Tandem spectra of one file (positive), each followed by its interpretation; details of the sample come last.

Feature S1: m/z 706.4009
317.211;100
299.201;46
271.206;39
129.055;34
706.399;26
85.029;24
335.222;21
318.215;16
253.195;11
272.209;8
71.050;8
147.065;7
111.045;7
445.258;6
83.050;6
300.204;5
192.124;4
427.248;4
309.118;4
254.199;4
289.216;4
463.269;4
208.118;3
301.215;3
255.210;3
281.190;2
Ion C34H60NO14+, likely [M+NH4]+ of C34H56O14; structure open. Elutes at 263 s.
Fragment ions: 706.399 precursor | 335.222 C20H31O4+ | 317.211 C20H29O3+ | 299.201 C20H27O2+ | 271.206 C19H27O+ | 253.195 C19H25+ | 192.124 C8H18NO4+ | 147.065 C6H11O4+ | 129.055 C6H9O3+ | 111.045 C6H7O2+ | 85.029 C4H5O2+ | 83.050 C5H7O+ | 71.050 C4H7O+

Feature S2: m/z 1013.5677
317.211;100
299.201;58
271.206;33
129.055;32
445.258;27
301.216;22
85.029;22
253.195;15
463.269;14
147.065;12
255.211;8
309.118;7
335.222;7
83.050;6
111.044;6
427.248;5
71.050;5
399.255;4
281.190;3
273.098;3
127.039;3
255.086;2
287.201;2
Small ions: 129.055 C6H9O3+, 111.044 C6H7O2+, 85.029 C4H5O2+, 83.050 C5H7O+. No formula scored well. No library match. Elutes at 264 s.

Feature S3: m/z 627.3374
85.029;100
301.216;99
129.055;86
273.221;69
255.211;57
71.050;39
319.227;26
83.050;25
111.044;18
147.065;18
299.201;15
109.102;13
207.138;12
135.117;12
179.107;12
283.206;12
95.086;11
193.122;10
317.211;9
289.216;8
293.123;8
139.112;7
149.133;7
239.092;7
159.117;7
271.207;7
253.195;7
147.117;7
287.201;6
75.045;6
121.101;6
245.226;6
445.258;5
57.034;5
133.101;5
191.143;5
Ion C32H51O12+, likely [M+H]+ of C32H50O12; structure open. Class: Prenol lipids. Elutes at 265 s.
Fragment ions: 445.258 C26H37O6+ | 319.227 C20H31O3+ | 317.211 C20H29O3+ | 301.216 C20H29O2+ | 299.201 C20H27O2+ | 293.123 C12H21O8+ | 289.216 C19H29O2+ | 287.201 C19H27O2+ | 283.206 C20H27O+ | 273.221 C19H29O+ | 271.207 C19H27O+ | 255.211 C19H27+ | 253.195 C19H25+ | 245.226 C18H29+ | 239.092 C12H15O5+ | 207.138 C13H19O2+ | 193.122 C12H17O2+ | 191.143 C13H19O+ | 179.107 C11H15O2+ | 159.117 C12H15+ | 149.133 C11H17+ | 147.117 C11H15+ | 147.065 C6H11O4+ | 139.112 C9H15O+ | 135.117 C10H15+ | 133.101 C10H13+ | 129.055 C6H9O3+ | 121.101 C9H13+ | 111.044 C6H7O2+ | 109.102 C8H13+ | 95.086 C7H11+ | 85.029 C4H5O2+ | 83.050 C5H7O+ | 75.045 C3H7O2+ | 71.050 C4H7O+ | 57.034 C3H5O+

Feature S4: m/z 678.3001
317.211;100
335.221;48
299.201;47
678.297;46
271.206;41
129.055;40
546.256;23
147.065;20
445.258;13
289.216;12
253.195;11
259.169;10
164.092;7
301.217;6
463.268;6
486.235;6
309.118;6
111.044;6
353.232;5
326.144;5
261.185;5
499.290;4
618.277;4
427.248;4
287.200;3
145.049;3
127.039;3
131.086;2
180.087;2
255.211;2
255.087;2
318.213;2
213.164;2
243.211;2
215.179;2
Small ions: 129.055 C6H9O3+, 111.044 C6H7O2+. Ranked ion formulas (unconfirmed): C30H48NO16+ 0.37. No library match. Elutes at 268 s.

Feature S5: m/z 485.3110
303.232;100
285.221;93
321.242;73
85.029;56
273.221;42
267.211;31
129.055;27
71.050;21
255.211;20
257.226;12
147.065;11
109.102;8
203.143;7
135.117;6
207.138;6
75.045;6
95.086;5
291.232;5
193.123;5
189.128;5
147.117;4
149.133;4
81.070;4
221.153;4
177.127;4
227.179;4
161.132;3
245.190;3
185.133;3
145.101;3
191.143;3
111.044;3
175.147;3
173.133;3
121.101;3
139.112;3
Ion C26H45O8+, likely [M+H]+ of C26H44O8; structure open. Elutes at 270 s.
Fragment ions: 321.242 C20H33O3+ | 303.232 C20H31O2+ | 291.232 C19H31O2+ | 273.221 C19H29O+ | 257.226 C19H29+ | 255.211 C19H27+ | 207.138 C13H19O2+ | 203.143 C14H19O+ | 193.123 C12H17O2+ | 189.128 C13H17O+ | 149.133 C11H17+ | 147.117 C11H15+ | 147.065 C6H11O4+ | 135.117 C10H15+ | 129.055 C6H9O3+ | 109.102 C8H13+ | 95.086 C7H11+ | 85.029 C4H5O2+ | 75.045 C3H7O2+ | 71.050 C4H7O+

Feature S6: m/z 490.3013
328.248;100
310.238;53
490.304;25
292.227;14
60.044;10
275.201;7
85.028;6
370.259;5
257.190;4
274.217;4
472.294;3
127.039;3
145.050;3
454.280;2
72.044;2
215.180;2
Ion C24H44NO9+, likely [M+H]+ of C24H43NO9; structure open. Elutes at 275 s.
Fragment ions: 490.304 precursor | 370.259 C20H36NO5+ | 328.248 C18H34NO4+ | 310.238 C18H32NO3+ | 292.227 C18H30NO2+ | 257.190 C18H25O+ | 85.028 C4H5O2+ | 60.044 C2H6NO+

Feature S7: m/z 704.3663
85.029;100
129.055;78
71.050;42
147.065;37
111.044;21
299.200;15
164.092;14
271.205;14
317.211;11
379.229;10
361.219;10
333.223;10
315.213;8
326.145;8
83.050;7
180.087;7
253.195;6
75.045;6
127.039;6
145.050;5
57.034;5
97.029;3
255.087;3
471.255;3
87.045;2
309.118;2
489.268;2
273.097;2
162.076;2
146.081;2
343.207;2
Small ions: 129.055 C6H9O3+, 111.044 C6H7O2+, 85.029 C4H5O2+, 83.050 C5H7O+, 75.045 C3H7O2+, 71.050 C4H7O+. Ranked ion formulas (unconfirmed): C34H58NO12S+ 0.47. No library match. Elutes at 276 s.

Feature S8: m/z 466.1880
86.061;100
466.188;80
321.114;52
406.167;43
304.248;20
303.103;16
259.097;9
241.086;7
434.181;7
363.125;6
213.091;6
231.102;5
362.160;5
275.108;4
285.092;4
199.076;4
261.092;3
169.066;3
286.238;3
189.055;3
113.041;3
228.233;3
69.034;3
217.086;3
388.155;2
Precursor loses C2H4O2 to 406.167. Small ions: 86.061 C4H8NO+. No formula scored well. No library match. Elutes at 281 s.

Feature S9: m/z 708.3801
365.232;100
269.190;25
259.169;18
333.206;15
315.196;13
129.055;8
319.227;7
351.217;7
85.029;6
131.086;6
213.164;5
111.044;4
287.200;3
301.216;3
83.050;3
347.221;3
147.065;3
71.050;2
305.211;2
Ranked ion formulas (unconfirmed): C33H58NO15+ 0.75. Top candidate: [M+NH4]+ of C33H54O15. If C33H58NO15+: fragments: 365.232 C21H33O5+, 351.217 C20H31O5+, 333.206 C20H29O4+, 319.227 C20H31O3+, 315.196 C20H27O3+, 269.190 C19H25O+, 259.169 C17H23O2+, 213.164 C16H21+, 131.086 C10H11+, 129.055 C6H9O3+, 111.044 C6H7O2+, 85.029 C4H5O2+. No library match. Elutes at 282 s.

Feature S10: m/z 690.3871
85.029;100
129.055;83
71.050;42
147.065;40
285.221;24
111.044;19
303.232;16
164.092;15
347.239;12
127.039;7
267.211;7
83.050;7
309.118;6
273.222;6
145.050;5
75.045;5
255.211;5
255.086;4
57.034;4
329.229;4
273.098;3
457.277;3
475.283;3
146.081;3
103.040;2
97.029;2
Small ions: 129.055 C6H9O3+, 127.039 C6H7O3+, 111.044 C6H7O2+, 85.029 C4H5O2+, 83.050 C5H7O+, 75.045 C3H7O2+, 71.050 C4H7O+. Ranked ion formulas (unconfirmed): C37H56NO11+ 0.15. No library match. Elutes at 284 s.

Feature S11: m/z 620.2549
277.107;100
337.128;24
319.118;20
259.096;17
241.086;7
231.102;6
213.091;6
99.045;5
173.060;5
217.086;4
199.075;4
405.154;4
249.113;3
Ion formula probably C27H42NO15+. Another ion of the same compound would help confirm this. Elutes at 288 s.
Fragment ions: 337.128 C17H21O7+ | 319.118 C17H19O6+ | 277.107 C15H17O5+ | 259.096 C15H15O4+ | 241.086 C15H13O3+ | 231.102 C14H15O3+ | 217.086 C13H13O3+ | 213.091 C14H13O2+ | 199.075 C13H11O2+ | 173.060 C11H9O2+ | 99.045 C5H7O2+

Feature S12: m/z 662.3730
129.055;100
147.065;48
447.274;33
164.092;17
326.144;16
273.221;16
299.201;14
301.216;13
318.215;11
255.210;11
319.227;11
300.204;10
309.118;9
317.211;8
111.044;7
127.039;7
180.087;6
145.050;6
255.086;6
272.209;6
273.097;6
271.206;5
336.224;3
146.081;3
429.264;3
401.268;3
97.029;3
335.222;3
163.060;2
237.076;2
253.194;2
Ion formula probably C32H56NO13+. Class: Prenol lipids. Elutes at 289 s.
Fragment ions: 326.144 C12H24NO9+ | 319.227 C20H31O3+ | 317.211 C20H29O3+ | 309.118 C12H21O9+ | 301.216 C20H29O2+ | 299.201 C20H27O2+ | 273.221 C19H29O+ | 273.097 C12H17O7+ | 271.206 C19H27O+ | 255.210 C19H27+ | 255.086 C12H15O6+ | 180.087 C6H14NO5+ | 164.092 C6H14NO4+ | 147.065 C6H11O4+ | 145.050 C6H9O4+ | 129.055 C6H9O3+ | 127.039 C6H7O3+ | 111.044 C6H7O2+

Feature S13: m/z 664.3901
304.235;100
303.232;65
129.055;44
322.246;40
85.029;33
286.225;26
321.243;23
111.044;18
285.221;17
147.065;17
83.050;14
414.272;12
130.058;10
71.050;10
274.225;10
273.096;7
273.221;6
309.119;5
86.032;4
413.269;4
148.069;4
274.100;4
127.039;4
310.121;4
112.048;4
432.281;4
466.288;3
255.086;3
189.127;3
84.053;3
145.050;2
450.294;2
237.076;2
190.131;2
Ion C32H58NO13+, likely [M+NH4]+ of C32H54O13; structure open. Elutes at 290 s.
Fragment ions: 414.272 C18H40NO9+ | 321.243 C20H33O3+ | 309.119 C12H21O9+ | 303.232 C20H31O2+ | 285.221 C20H29O+ | 273.221 C19H29O+ | 273.096 C12H17O7+ | 147.065 C6H11O4+ | 129.055 C6H9O3+ | 111.044 C6H7O2+ | 85.029 C4H5O2+ | 83.050 C5H7O+ | 71.050 C4H7O+

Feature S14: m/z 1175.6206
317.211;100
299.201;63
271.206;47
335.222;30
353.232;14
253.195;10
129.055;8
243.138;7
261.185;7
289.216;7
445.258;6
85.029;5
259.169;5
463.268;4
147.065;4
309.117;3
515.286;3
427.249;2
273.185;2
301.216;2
Ion formula probably C58H95O24+. Elutes at 293 s.
Fragment ions: 463.268 C26H39O7+ | 445.258 C26H37O6+ | 353.232 C20H33O5+ | 335.222 C20H31O4+ | 317.211 C20H29O3+ | 299.201 C20H27O2+ | 289.216 C19H29O2+ | 271.206 C19H27O+ | 261.185 C17H25O2+ | 259.169 C17H23O2+ | 253.195 C19H25+ | 243.138 C16H19O2+ | 147.065 C6H11O4+ | 129.055 C6H9O3+ | 85.029 C4H5O2+

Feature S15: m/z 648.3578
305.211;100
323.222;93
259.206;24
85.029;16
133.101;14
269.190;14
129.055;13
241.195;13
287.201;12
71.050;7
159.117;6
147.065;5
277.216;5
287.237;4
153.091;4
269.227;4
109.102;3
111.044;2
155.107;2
Ion formula probably C31H54NO13+. Elutes at 301 s.
Fragment ions: 323.222 C19H31O4+ | 305.211 C19H29O3+ | 287.237 C20H31O+ | 287.201 C19H27O2+ | 277.216 C18H29O2+ | 269.190 C19H25O+ | 259.206 C18H27O+ | 241.195 C18H25+ | 159.117 C12H15+ | 147.065 C6H11O4+ | 133.101 C10H13+ | 129.055 C6H9O3+ | 85.029 C4H5O2+ | 71.050 C4H7O+

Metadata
Source: Stokesia
Acquired on: Orbitrap Fusion
Run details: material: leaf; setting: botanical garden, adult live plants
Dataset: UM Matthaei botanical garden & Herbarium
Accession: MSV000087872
